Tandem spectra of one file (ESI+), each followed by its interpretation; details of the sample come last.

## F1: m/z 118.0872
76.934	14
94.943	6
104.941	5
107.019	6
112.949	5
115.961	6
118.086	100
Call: Ion formula probably C5H12NO2+. tR 333 s.

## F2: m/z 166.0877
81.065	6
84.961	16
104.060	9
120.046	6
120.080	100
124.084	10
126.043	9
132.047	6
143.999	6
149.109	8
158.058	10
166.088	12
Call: C9H12NO2+; most likely C9H11NO2 as [M+H]+. No structure assigned. Confidence 0.79. tR 304 s.
Chance of each structure for C9H11NO2 [M+H]+: Phenylalanine, NC(Cc1ccccc1)C(=O)O (0.26); something else (0.74)
Annotated peaks: 120.080 = C8H10N+ (loss of CH2O2)

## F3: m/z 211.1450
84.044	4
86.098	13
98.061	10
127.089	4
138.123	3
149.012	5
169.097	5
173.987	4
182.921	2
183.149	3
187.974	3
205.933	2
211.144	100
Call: C11H19N2O2+; most likely C11H18N2O2 as [M+H]+. No structure assigned. tR 326 s.

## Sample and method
Study organism: Escherichia coli
Mass spectrometer: maXis 4G
Preparation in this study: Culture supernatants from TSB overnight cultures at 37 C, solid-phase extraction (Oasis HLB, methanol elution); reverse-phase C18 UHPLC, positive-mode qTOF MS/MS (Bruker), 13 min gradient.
Medium: tryptic soy broth
Material: culture supernatant
Extract: solid-phase extraction, methanol eluate
Dataset: AMG Bloom Attack
Repository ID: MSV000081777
